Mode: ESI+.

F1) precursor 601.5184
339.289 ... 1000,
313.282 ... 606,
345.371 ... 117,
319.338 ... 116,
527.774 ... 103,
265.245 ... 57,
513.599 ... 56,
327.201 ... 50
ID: Tentative composition C39H69O4+. RT = 43.7 min.
Assigned peaks: 339.289 C21H39O3+

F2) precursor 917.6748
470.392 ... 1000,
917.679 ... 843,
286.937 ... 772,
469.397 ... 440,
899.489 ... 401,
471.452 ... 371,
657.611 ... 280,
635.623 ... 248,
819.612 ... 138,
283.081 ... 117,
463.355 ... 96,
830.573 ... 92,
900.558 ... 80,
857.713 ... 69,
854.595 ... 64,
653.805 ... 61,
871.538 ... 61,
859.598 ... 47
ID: Tentative composition C53H94N2O8P+. RT = 43.5 min.
Assigned peaks: 917.679 C53H94N2O8P+ (precursor); 859.598 C49H84N2O8P+ (loss of C4H10); 471.452 C28H59N2O3+

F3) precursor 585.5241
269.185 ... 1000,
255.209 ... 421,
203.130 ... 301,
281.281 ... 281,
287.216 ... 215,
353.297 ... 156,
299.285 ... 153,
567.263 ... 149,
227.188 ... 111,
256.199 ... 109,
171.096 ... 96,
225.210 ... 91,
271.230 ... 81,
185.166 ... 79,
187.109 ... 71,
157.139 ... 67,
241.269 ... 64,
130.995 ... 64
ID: Tentative composition C39H69O3+. A better scan would help confirm this. Some main peaks are unassigned, so the spectrum may be mixed. RT = 43.4 min

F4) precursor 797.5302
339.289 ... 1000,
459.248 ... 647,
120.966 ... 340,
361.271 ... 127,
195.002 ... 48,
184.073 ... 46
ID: Tentative composition C42H79NaO10P+. RT = 44.2 min.
Assigned peaks: 459.248 C21H41NaO7P+; 361.271 C21H38NaO3+; 339.289 C21H39O3+; 195.002 C3H9NaO6P+

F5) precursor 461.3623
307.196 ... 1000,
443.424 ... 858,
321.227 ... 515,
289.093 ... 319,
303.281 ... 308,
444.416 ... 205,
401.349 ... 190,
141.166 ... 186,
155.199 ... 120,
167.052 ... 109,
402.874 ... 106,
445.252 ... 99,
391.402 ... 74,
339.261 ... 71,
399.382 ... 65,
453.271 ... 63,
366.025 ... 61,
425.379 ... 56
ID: Tentative composition C29H49O4+. A better scan would help confirm this. Some main peaks are unassigned, so the spectrum may be mixed. RT = 43.3 min

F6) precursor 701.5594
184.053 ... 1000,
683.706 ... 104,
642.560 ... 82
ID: C39H78N2O6P+; most likely C39H77N2O6P as [M+H]+. No structure assigned. A better scan would help confirm this. RT = 44.7 min.
Assigned peaks: 642.560 C38H77NO4P+ (loss of CHNO2)

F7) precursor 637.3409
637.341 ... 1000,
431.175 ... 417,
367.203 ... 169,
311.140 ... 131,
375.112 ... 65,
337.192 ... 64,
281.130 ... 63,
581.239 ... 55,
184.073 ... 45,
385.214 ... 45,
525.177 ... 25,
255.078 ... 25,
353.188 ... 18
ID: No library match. Formula candidates: C34H55O7P2+ 0.71. Top candidate: [M+H]+ of C34H54O7P2. Assuming C34H55O7P2+: fragment formulas: 431.175 C20H33O6P2+, 375.112 C16H25O6P2+, 367.203 C20H32O4P+, 353.188 C19H30O4P+, 337.192 C19H30O3P+, 311.140 C16H24O4P+, 281.130 C15H22O3P+, 255.078 C12H16O4P+. RT = 44.5 min

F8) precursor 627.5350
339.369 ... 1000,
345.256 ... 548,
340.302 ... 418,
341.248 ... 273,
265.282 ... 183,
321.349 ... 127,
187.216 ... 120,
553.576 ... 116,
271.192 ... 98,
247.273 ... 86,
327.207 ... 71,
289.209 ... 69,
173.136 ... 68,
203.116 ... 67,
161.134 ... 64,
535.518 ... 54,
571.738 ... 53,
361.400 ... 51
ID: Composition C41H71O4+; not identified further. A better scan would help confirm this. Some main peaks are unassigned, so the spectrum may be mixed. RT = 44.0 min

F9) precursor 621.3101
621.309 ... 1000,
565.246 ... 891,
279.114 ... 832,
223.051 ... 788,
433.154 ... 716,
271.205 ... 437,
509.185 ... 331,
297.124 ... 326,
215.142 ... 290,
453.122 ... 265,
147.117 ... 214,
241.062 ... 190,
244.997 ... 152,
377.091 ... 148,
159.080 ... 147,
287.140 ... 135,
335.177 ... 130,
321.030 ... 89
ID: Tentative composition C33H51O7P2+. RT = 44.1 min.
Possible structures for C33H50O7P2 [M+H]+ (probability): 11% CC(C)(C)c1ccc(OP2OCC3(CO2)COP(=O)(Oc2ccc(C(C)(C)C)cc2C(C)(C)C)OC3)c(C(C)(C)C)c1; 3% CC(C)(C)c1ccc(OP2(=O)OCC3(CO2)COP(=O)(c2ccc(C(C)(C)C)cc2C(C)(C)C)OC3)c(C(C)(C)C)c1 (in silico); 86% none of these
Assigned peaks: 621.309 C33H51O7P2+ (precursor); 565.246 C29H43O7P2+ (loss of C4H8); 509.185 C25H35O7P2+ (loss of C8H16); 453.122 C21H27O7P2+ (loss of C12H24); 433.154 C19H31O7P2+ (loss of C14H20); 377.091 C15H23O7P2+; 335.177 C19H28O3P+; 321.030 C11H15O7P2+; 297.124 C15H22O4P+; 287.140 C14H24O4P+; 279.114 C15H20O3P+; 271.205 C19H27O+; 244.997 C5H11O7P2+; 241.062 C11H14O4P+; 223.051 C11H12O3P+; 215.142 C15H19O+; 159.080 C11H11O+; 147.117 C11H15+

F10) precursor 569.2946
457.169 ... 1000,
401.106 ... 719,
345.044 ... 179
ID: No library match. Formula candidates: C29H45O11+ 0.26. RT = 44.7 min

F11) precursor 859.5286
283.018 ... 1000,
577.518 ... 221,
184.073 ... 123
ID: C43H81NaO13P+; most likely C43H81O13P as [M+Na]+. No structure assigned. Class: Glycerophospholipids. RT = 44.7 min.
Assigned peaks: 283.018 C6H13NaO9P+; 184.073 C9H12O4+•

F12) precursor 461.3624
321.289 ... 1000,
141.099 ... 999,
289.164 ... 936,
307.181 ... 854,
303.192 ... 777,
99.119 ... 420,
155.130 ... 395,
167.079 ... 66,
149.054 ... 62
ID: Tentative composition C29H49O4+. This ion alone may not settle the call. Some main peaks are unassigned, so the spectrum may be mixed. RT = 44.3 min

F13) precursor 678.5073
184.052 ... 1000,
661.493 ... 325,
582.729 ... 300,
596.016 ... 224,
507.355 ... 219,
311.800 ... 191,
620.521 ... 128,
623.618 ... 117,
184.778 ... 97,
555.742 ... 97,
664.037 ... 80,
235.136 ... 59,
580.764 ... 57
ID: Tentative composition C36H73NO8P+. RT = 44.6 min

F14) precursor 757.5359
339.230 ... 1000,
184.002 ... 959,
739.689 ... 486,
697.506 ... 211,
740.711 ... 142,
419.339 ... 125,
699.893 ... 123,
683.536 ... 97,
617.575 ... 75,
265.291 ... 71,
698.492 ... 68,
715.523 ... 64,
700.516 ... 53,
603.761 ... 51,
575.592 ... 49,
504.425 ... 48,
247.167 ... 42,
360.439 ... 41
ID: Tentative composition C42H78O9P+. A better scan would help confirm this. RT = 43.3 min

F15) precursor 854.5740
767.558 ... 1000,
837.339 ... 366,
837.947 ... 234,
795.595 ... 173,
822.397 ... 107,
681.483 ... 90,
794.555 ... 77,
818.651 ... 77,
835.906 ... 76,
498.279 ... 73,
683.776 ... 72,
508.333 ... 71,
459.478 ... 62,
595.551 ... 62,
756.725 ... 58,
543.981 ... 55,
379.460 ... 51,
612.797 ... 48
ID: Tentative composition C43H85NO13P+. This ion alone may not settle the call. RT = 44.6 min

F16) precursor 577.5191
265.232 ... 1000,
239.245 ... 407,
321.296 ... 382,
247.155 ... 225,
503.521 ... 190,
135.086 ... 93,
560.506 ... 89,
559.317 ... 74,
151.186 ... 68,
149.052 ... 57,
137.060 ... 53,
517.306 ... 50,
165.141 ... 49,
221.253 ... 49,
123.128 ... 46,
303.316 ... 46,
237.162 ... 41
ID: Composition C37H69O4+; not identified further. A better scan would help confirm this. RT = 44.5 min

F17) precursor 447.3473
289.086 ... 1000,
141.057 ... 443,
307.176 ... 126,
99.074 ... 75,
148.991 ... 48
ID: Tentative composition C28H47O4+. A better scan would help confirm this. Some main peaks are unassigned, so the spectrum may be mixed. RT = 44.2 min

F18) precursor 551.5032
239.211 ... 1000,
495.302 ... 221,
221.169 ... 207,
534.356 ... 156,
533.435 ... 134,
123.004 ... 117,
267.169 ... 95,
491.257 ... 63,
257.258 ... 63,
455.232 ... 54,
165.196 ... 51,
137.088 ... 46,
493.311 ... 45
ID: Composition C35H67O4+; not identified further. A better scan would help confirm this. RT = 44.2 min

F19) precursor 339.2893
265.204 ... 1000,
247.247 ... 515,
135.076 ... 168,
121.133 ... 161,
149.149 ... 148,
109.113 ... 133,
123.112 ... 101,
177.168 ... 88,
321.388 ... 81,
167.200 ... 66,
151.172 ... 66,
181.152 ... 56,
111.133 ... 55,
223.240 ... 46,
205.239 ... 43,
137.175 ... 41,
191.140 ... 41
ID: Composition C21H39O3+; not identified further. A better scan would help confirm this. Some main peaks are unassigned, so the spectrum may be mixed. RT = 43.3 min

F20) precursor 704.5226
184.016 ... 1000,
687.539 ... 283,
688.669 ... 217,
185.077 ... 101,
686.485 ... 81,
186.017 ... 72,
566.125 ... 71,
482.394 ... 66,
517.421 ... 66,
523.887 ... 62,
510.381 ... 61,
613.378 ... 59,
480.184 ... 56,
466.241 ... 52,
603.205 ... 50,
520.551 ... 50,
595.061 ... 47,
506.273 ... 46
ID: Probably PC 30:1, C38H74NO8P, as [M+H]+. RT = 44.2 min.
Assigned peaks: 186.017 C3H9NO6P+; 184.016 C7H7NO3P+

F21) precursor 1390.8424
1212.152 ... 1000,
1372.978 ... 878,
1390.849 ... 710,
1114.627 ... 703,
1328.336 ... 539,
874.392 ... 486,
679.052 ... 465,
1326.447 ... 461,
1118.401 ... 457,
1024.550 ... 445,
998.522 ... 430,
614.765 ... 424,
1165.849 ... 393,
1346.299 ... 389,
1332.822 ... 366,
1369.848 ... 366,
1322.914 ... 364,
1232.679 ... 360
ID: Composition C66H124N3O27+; not identified further. This ion alone may not settle the call. Some main peaks are unassigned, so the spectrum may be mixed. RT = 43.6 min

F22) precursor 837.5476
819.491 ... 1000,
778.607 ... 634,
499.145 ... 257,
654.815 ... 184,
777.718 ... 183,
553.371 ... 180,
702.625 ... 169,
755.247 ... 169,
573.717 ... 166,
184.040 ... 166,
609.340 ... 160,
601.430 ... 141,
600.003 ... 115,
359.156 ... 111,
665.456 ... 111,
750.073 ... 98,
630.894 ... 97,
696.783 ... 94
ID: Tentative composition C43H82O13P+. This ion alone may not settle the call. RT = 44.6 min

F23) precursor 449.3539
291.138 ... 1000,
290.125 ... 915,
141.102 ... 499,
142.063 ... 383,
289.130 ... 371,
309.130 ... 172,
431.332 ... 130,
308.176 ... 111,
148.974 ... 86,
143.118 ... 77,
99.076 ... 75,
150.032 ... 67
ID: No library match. Formula: undetermined. Small ions: 143.118 C7H15N2O+, 141.102 C7H13N2O+. RT = 44.6 min

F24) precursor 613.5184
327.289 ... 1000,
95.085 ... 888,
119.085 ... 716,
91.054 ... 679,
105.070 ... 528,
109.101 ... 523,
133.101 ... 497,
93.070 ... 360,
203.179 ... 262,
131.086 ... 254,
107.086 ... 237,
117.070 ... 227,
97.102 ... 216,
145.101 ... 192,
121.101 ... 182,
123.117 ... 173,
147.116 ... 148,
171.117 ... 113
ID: Tentative composition C40H69O4+. RT = 43.3 min.
Assigned peaks: 327.289 C20H39O3+; 203.179 C15H23+; 171.117 C13H15+; 147.116 C11H15+; 145.101 C11H13+; 133.101 C10H13+; 131.086 C10H11+; 123.117 C9H15+; 121.101 C9H13+; 119.085 C9H11+; 117.070 C9H9+; 109.101 C8H13+; 107.086 C8H11+; 105.070 C8H9+; 97.102 C7H13+; 95.085 C7H11+; 93.070 C7H9+; 91.054 C7H7+

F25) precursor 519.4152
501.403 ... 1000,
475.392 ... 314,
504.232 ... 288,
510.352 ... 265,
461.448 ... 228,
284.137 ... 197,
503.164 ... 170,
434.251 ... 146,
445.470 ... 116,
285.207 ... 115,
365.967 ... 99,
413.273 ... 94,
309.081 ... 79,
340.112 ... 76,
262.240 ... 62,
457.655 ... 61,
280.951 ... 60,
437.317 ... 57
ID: Tentative composition C31H55N2O4+. RT = 43.5 min

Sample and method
Source: Homo sapiens
Mass spectrometer: LTQ Orbitrap Velos
Preparation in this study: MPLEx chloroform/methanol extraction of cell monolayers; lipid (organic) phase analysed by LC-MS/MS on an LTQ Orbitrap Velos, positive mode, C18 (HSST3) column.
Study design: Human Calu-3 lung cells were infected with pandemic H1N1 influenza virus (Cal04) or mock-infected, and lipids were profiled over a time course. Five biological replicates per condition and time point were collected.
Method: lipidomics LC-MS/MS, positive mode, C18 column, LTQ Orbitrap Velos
Time: 0 h
Treatment: mock infection
Strain: Calu-3
Material: cultured lung cells, lipid extract
Extract: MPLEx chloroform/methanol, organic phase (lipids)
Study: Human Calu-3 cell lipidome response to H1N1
